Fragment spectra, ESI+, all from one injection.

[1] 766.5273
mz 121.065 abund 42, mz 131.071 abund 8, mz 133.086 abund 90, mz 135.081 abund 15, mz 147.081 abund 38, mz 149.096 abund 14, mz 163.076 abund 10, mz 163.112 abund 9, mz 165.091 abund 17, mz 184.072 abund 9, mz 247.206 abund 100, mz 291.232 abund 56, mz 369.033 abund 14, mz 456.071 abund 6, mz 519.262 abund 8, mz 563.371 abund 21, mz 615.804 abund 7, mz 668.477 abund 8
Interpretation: Likely formula C39H72O13 ([M+NH4]+, ion C39H76NO13+). Estimated probability 0.74. tR 15.9 min.
Assigned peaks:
121.065: C8H9O+
131.071: C6H11O3+
133.086: C6H13O3+
135.081: C9H11O+
147.081: C10H11O+
149.096: C10H13O+
163.076: C10H11O2+
163.112: C11H15O+
165.091: C10H13O2+
247.206: C17H27O+
291.232: C19H31O2+
668.477: C37H66NO9+
Ranked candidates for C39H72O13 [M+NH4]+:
CCCCCCCCCc1ccc(OCCOCCOCCOCCOCCOCCOCCOCCOCCOCCOCCOCCO)cc1: 0.39
other: 0.61

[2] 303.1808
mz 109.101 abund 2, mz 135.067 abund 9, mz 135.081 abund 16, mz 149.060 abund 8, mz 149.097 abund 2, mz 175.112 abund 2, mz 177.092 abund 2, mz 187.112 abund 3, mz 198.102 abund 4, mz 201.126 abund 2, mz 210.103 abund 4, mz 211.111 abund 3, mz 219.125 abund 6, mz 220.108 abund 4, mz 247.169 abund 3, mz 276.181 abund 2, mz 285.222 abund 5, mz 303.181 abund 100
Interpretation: Small ions: 135.067 C6H7N4+, 109.101 C8H13+. Ranked ion formulas (unconfirmed): C16H23N4O2+ 0.49. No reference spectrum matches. tR 16.2 min.

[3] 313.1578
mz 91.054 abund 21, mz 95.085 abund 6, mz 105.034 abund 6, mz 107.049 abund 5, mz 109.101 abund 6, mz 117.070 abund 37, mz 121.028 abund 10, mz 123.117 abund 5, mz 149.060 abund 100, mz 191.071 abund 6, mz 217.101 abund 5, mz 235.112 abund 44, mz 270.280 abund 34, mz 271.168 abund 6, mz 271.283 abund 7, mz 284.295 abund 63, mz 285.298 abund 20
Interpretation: Tentative composition C23H21O+. The call may need more than this one scan. Some main peaks are unassigned, so the spectrum may be mixed. tR 16.3 min.

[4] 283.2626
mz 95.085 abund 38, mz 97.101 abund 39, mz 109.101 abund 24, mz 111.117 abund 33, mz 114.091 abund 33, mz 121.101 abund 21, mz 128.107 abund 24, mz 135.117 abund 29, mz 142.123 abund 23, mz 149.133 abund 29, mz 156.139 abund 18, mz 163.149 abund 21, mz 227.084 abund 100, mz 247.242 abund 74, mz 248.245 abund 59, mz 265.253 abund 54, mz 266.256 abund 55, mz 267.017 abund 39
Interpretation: Likely formula C18H34O2 ([M+H]+, ion C18H35O2+). Estimated probability 0.73. tR 16.4 min.
Assigned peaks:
95.085: C7H11+
97.101: C7H13+
109.101: C8H13+
111.117: C8H15+
121.101: C9H13+
135.117: C10H15+
149.133: C11H17+
247.242: C18H31+
265.253: C18H33O+

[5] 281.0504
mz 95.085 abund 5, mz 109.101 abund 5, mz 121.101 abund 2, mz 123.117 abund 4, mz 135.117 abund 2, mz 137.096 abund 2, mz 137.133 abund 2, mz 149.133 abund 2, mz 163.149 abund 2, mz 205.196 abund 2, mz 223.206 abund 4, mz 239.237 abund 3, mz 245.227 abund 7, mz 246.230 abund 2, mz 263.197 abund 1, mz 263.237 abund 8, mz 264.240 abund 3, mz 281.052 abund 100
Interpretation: Formula: undetermined. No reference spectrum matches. tR 17.0 min.

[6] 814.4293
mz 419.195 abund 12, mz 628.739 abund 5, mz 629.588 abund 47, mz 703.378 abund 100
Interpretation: [M+NH4]+ of C51H56O8; best candidate, uncertain: CC(C)(c1ccc(O)cc1)c1ccc(OCC(O)COc2ccc(C(C)(C)c3ccc(OCC(O)COc4ccc(C(C)(C)c5ccc(O)cc5)cc4)cc3)cc2)cc1. Class: Benzene and substituted derivatives. A better scan would help confirm this. Estimated probability 0.67. tR 17.2 min.
Assigned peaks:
419.195: C22H29NO7+•
703.378: C49H51O4+
Ranked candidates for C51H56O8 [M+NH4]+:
CC(C)(c1ccc(O)cc1)c1ccc(OCC(O)COc2ccc(C(C)(C)c3ccc(OCC(O)COc4ccc(C(C)(C)c5ccc(O)cc5)cc4)cc3)cc2)cc1: 0.67
other: 0.33

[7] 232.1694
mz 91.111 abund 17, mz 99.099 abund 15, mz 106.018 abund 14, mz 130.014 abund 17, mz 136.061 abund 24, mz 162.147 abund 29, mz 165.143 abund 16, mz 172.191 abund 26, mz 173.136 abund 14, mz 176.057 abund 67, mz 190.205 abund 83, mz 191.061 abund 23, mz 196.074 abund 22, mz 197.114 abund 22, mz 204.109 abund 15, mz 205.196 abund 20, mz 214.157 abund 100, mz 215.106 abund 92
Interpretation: Tentative composition C15H22NO+. A better scan would help confirm this. Some main peaks are unassigned, so the spectrum may be mixed. tR 17.8 min.

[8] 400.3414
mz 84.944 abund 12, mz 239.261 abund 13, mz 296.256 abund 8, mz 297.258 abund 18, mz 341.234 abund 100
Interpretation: Tentative composition C23H46NO4+. Some main peaks are unassigned, so the spectrum may be mixed. tR 17.9 min.

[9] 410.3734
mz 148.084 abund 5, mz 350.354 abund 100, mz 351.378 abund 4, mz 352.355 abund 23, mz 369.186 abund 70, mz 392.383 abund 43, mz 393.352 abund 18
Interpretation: Tentative composition C24H48N3O2+. tR 20.8 min.

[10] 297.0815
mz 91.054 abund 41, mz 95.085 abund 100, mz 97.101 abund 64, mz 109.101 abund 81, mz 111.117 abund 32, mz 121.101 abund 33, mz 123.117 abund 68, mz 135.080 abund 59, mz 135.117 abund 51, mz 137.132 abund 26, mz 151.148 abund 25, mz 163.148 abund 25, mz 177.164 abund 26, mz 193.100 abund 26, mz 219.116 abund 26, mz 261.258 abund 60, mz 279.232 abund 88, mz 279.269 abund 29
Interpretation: Small ions: 95.085 C7H11+, 91.054 C7H7+. Formula: undetermined. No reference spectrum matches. tR 21.2 min.

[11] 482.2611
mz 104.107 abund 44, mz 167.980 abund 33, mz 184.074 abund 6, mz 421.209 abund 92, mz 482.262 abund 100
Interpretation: Small ions: 104.107 C5H14NO+. Ranked ion formulas (unconfirmed): C25H37N3NaO5+ 0.12. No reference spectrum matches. tR 21.6 min.

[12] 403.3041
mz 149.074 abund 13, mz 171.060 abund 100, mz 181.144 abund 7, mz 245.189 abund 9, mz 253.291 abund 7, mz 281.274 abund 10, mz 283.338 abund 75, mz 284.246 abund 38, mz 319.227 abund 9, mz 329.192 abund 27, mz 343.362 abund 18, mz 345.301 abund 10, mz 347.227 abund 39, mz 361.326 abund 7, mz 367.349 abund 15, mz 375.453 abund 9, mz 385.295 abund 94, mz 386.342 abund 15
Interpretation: Tentative composition C22H43O6+. Some main peaks are unassigned, so the spectrum may be mixed. tR 21.7 min.

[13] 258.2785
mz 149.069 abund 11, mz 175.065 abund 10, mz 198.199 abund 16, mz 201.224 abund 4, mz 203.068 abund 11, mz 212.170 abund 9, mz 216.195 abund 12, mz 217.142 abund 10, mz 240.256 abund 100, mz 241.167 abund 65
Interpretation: Tentative composition C16H36NO+. Some main peaks are unassigned, so the spectrum may be mixed. tR 21.8 min.

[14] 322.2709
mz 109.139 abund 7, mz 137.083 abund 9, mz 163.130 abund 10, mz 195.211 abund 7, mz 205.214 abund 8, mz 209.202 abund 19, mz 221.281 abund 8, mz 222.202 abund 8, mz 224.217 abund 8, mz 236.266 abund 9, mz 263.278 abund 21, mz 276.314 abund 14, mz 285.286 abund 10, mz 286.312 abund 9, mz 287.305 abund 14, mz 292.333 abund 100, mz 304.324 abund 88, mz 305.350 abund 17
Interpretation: The ion is C18H37NNaO2+. This ion alone may not settle the call. Some main peaks are unassigned, so the spectrum may be mixed. tR 22.5 min.

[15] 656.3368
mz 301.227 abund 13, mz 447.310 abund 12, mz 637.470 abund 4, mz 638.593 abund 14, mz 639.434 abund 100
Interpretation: Tentative composition C33H54NO8P2+. The selected precursor is its M+2 isotope peak. tR 22.8 min.

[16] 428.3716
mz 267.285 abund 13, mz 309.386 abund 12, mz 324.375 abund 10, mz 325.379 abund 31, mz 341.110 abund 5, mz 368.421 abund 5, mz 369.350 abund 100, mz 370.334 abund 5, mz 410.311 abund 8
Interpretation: Tentative composition C25H50NO4+. Some main peaks are unassigned, so the spectrum may be mixed. tR 22.9 min.

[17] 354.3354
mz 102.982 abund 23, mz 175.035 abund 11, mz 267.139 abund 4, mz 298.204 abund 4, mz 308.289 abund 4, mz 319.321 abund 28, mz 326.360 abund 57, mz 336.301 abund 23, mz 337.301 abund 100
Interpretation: Tentative composition C22H44NO2+. Some main peaks are unassigned, so the spectrum may be mixed. tR 23.2 min.

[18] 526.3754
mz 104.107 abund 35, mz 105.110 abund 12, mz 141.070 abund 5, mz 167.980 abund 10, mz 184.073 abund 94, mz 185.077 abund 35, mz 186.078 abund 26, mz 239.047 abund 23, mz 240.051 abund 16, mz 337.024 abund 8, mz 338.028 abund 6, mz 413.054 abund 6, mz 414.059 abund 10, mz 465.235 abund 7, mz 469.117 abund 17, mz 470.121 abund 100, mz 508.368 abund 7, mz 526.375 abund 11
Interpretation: The ion is C26H55NO7P+. The selected precursor is its M+2 isotope peak. tR 23.2 min.

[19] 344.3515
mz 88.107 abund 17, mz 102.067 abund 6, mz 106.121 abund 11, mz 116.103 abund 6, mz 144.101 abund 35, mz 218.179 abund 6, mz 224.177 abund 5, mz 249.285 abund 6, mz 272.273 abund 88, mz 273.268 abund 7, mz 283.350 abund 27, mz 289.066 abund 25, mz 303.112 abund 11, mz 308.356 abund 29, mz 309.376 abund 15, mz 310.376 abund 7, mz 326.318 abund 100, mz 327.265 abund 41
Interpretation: Tentative composition C21H46NO2+. tR 23.5 min.

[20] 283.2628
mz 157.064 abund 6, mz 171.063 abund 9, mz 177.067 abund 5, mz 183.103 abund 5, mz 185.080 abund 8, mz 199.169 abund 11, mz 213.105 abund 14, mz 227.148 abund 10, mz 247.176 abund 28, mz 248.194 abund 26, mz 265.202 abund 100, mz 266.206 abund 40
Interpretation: The ion is C18H35O2+. A better scan would help confirm this. Some main peaks are unassigned, so the spectrum may be mixed. tR 23.6 min.

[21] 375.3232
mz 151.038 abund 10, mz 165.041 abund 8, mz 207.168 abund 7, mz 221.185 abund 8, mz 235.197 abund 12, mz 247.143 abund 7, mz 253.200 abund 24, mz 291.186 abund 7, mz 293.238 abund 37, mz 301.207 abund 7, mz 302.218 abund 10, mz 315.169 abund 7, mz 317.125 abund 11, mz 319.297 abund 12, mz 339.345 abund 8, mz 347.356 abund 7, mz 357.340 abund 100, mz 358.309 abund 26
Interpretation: Tentative composition C23H44NaO2+. This ion alone may not settle the call. Some main peaks are unassigned, so the spectrum may be mixed. tR 23.7 min.

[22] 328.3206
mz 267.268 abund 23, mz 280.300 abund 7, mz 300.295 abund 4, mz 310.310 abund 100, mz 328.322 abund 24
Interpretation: Tentatively NAE 18:0, CCCCCCCCCCCCCCCCCC(=O)NCCO or a related isomer (C20H41NO2, [M+H]+). Estimated probability 0.55. tR 24.1 min.
Assigned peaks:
267.268: C18H35O+
280.300: C19H38N+
310.310: C20H40NO+
328.322: C20H42NO2+ (precursor)
Ranked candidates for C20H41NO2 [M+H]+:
NAE 18:0, CCCCCCCCCCCCCCCCCC(=O)NCCO: 0.17
N-(hydroxymethyl)-N-methyloctadecanamide, CCCCCCCCCCCCCCCCCC(=O)N(C)CO: 0.07
other: 0.76

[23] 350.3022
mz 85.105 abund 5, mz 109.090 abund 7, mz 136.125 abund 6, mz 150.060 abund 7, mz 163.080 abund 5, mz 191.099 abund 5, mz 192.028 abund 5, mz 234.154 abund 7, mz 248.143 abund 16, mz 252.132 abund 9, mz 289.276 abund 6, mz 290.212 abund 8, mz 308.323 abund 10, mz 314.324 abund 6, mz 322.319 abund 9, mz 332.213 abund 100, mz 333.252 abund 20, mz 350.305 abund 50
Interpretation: The ion is C20H41NNaO2+. This ion alone may not settle the call. Some main peaks are unassigned, so the spectrum may be mixed. tR 24.1 min.

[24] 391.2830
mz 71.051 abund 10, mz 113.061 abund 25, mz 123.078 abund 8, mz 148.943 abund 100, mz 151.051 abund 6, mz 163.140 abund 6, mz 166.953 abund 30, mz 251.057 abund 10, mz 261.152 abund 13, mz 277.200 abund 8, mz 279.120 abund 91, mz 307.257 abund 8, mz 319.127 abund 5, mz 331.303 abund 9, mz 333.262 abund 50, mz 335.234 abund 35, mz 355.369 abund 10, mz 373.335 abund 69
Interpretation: Tentative composition C24H39O4+. Some main peaks are unassigned, so the spectrum may be mixed. tR 25.1 min.

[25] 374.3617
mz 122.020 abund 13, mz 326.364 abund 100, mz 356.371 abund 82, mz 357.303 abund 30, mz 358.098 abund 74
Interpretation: Tentative composition C22H48NO3+. tR 25.4 min.

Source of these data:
Sample origin: Homo sapiens
Acquired on: LTQ Orbitrap Velos
Run details: treatment: MERS-CoV delta16 mutant infection; material: Calu-3 2B4 cells; method: lipidomics, positive mode; time: 0 hours
Data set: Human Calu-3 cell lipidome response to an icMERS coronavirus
